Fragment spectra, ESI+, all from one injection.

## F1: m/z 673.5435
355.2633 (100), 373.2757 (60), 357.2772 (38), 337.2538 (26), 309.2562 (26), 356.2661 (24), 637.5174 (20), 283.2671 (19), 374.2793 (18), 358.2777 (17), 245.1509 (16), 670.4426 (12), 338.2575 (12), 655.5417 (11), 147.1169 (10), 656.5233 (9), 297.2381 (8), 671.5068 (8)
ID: Fragments with one fitting formula: 147.1169 C11H15+. No formula scored well. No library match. Retention time: 519 s.

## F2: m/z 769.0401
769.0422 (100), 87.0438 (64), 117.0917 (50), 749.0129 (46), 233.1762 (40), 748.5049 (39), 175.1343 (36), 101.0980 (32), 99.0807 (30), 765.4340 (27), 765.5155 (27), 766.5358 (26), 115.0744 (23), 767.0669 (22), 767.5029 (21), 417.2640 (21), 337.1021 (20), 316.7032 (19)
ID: Fragments with one fitting formula: 99.0807 C6H11O+, 87.0438 C4H7O2+. No formula scored well. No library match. Retention time: 519 s.

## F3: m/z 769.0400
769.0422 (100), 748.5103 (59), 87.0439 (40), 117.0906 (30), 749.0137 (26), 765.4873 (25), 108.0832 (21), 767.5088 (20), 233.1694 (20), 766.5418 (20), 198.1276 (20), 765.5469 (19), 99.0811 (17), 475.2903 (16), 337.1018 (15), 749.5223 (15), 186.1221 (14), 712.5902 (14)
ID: Fragments with one fitting formula: 117.0906 C6H13O2+, 87.0439 C4H7O2+. No formula scored well. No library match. Retention time: 520 s.

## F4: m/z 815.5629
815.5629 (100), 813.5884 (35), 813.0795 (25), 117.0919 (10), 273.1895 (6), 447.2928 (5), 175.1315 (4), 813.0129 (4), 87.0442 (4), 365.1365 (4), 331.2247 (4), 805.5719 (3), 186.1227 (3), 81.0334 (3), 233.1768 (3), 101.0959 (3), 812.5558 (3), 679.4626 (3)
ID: Fragments with one fitting formula: 101.0959 C6H13O+, 87.0442 C4H7O2+, 81.0334 C5H5O+. No formula scored well. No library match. Retention time: 521 s.

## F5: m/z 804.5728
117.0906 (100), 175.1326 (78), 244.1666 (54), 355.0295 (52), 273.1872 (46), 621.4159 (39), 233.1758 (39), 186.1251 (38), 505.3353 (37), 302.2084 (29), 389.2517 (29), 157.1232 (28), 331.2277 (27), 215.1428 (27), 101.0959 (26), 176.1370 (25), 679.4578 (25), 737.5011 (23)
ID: Fragments with one fitting formula: 117.0906 C6H13O2+, 101.0959 C6H13O+. No formula scored well. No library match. Retention time: 523 s.

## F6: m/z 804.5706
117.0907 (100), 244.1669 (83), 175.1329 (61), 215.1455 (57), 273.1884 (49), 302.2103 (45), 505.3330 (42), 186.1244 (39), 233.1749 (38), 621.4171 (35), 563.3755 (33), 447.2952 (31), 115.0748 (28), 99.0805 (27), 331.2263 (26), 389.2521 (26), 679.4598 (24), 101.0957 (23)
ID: Fragments with one fitting formula: 117.0907 C6H13O2+, 115.0748 C6H11O2+, 101.0957 C6H13O+, 99.0805 C6H11O+. No formula scored well. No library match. Retention time: 524 s.

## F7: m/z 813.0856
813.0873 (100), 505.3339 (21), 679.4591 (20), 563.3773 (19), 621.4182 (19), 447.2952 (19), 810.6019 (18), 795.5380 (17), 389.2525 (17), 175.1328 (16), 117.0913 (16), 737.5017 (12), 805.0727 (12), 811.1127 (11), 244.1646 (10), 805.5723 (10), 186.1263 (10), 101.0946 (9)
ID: Fragments with one fitting formula: 117.0913 C6H13O2+. No formula scored well. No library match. Retention time: 524 s.

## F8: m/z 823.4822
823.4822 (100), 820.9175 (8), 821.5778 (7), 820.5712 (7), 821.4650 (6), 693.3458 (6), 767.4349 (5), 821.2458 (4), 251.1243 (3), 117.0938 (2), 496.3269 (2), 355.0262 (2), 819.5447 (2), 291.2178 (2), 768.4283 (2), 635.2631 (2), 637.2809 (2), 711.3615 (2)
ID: Tentative composition C42H72NaO14+. Retention time: 524 s.

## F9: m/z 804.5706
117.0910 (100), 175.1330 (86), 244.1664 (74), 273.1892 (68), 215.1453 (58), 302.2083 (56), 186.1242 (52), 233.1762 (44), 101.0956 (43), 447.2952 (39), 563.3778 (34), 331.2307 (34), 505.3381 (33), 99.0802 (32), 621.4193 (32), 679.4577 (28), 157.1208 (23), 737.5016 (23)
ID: Fragments with one fitting formula: 117.0910 C6H13O2+, 101.0956 C6H13O+, 99.0802 C6H11O+. No formula scored well. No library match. Retention time: 524 s.

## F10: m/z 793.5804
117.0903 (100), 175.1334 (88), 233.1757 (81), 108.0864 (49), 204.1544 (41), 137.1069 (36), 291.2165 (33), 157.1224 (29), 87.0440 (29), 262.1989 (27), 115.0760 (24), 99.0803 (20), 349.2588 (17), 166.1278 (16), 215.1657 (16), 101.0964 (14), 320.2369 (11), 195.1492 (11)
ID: Fragments with one fitting formula: 157.1224 C9H17O2+, 137.1069 C8H13N2+, 101.0964 C6H13O+, 99.0803 C6H11O+, 87.0440 C4H7O2+. No formula scored well. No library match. Retention time: 525 s.

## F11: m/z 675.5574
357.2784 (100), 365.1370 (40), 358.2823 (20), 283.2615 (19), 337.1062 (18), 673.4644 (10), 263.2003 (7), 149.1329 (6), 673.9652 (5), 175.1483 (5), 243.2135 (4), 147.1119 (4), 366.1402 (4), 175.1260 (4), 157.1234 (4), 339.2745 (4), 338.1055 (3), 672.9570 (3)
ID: Tentative composition C42H75O6+. Retention time: 525 s.

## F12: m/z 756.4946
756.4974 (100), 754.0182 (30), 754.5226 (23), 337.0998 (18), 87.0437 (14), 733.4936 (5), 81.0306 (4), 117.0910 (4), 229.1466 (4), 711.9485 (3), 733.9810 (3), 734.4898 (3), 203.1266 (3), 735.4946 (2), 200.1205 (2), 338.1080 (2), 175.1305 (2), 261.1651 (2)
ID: Fragments with one fitting formula: 117.0910 C6H13O2+, 87.0437 C4H7O2+. No formula scored well. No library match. Retention time: 525 s.

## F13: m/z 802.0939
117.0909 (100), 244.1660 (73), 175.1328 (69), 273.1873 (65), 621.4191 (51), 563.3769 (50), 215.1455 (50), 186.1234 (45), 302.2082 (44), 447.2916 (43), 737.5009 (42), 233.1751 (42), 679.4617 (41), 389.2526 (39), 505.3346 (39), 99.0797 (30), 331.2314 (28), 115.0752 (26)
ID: Fragments with one fitting formula: 117.0909 C6H13O2+, 115.0752 C6H11O2+. No formula scored well. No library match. Retention time: 526 s.

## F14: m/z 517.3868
517.3840 (100, C30H54NaO5+ (precursor)), 233.1143 (62, C12H18NaO3+), 515.3580 (27), 235.1275 (16), 234.1183 (7), 195.1395 (7), 196.1413 (4), 190.9020 (4), 236.1388 (4), 251.1242 (4, C12H20NaO4+), 389.3809 (4), 337.1050 (4), 350.0869 (3), 194.9775 (3), 173.0766 (3), 200.9905 (3), 212.1268 (3), 267.2162 (3)
ID: C30H54NaO5+; most likely C30H54O5 as [M+Na]+. No structure assigned. A better scan would help confirm this. Retention time: 526 s.

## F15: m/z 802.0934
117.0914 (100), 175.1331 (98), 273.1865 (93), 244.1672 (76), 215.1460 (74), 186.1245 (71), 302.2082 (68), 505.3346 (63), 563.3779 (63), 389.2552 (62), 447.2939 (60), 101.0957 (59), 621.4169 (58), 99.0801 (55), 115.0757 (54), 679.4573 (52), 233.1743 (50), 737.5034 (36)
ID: Fragments with one fitting formula: 117.0914 C6H13O2+, 115.0757 C6H11O2+, 101.0957 C6H13O+, 99.0801 C6H11O+. No formula scored well. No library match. Retention time: 526 s.

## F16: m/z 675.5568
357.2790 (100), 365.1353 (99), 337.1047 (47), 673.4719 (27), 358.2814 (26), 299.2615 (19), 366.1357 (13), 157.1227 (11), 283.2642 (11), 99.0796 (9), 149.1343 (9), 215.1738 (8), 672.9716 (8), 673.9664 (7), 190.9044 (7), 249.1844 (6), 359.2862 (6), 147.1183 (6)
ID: Tentative composition C42H75O6+. A better scan would help confirm this. Retention time: 526 s.

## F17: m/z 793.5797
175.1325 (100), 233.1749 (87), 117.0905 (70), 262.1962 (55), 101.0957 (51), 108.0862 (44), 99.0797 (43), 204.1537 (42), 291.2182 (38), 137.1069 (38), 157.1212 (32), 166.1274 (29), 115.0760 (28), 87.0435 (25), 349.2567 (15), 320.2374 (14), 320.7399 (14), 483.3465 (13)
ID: Fragments with one fitting formula: 137.1069 C8H13N2+, 117.0905 C6H13O2+, 101.0957 C6H13O+, 87.0435 C4H7O2+. No formula scored well. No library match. Retention time: 527 s.

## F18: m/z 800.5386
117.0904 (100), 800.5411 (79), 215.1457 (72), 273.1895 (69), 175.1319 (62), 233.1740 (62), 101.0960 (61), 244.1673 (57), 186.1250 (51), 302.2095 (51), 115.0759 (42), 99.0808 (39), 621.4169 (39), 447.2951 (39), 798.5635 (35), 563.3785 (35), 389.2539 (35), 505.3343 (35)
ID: Fragments with one fitting formula: 101.0960 C6H13O+, 99.0808 C6H11O+. No formula scored well. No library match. Retention time: 528 s.

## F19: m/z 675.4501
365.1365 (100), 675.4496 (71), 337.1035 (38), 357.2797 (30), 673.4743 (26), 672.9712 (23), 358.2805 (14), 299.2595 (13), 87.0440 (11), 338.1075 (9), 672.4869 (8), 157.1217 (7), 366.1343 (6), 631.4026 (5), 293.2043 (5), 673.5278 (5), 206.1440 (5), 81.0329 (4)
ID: Fragments with one fitting formula: 157.1217 C9H17O2+, 87.0440 C4H7O2+. No formula scored well. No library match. Retention time: 528 s.

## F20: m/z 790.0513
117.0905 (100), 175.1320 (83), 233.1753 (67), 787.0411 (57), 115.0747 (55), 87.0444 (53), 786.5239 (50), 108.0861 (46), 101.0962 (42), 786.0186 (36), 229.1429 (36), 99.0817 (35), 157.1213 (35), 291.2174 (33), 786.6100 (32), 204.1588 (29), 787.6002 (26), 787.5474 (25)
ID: Fragments with one fitting formula: 117.0905 C6H13O2+, 101.0962 C6H13O+, 87.0444 C4H7O2+. No formula scored well. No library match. Retention time: 529 s.

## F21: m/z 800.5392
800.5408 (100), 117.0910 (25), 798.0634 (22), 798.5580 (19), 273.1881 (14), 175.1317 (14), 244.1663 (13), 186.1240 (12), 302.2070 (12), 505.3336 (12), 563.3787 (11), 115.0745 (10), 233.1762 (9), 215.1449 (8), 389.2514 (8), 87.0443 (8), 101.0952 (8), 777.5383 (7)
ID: Fragments with one fitting formula: 117.0910 C6H13O2+, 87.0443 C4H7O2+. No formula scored well. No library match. Retention time: 530 s.

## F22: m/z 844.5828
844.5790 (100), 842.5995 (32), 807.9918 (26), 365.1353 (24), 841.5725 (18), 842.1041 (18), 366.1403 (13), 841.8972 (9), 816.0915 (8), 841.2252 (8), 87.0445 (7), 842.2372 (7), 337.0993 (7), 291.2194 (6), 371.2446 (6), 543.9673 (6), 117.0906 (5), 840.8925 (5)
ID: Fragments with one fitting formula: 117.0906 C6H13O2+, 87.0445 C4H7O2+. No formula scored well. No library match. Retention time: 530 s.

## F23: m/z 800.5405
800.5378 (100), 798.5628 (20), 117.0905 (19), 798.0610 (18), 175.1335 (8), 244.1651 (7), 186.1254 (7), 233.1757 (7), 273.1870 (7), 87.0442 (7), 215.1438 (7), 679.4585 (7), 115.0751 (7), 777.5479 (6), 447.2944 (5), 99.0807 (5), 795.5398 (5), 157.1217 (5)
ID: Tentative composition C43H79NO10P+. A better scan would help confirm this. Retention time: 531 s.

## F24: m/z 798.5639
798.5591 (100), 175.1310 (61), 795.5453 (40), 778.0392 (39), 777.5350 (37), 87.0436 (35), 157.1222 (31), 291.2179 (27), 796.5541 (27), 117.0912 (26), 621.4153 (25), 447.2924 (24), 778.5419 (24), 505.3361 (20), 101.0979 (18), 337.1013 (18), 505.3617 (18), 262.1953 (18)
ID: Tentative composition C44H81NO9P+. This spectrum alone may not be enough to confirm it. Retention time: 531 s.

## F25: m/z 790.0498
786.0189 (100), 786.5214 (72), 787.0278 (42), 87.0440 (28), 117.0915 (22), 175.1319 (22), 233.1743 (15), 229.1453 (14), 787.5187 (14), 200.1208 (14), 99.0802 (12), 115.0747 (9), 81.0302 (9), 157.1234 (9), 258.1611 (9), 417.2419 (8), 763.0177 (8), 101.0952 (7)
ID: Fragments with one fitting formula: 99.0802 C6H11O+, 87.0440 C4H7O2+. No formula scored well. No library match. Retention time: 531 s.

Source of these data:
Organism: Homo sapiens
MS platform: maXis
Study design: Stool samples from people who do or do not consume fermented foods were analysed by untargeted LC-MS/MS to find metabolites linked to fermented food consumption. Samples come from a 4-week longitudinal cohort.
Material: feces
Study: Danone fermentation study
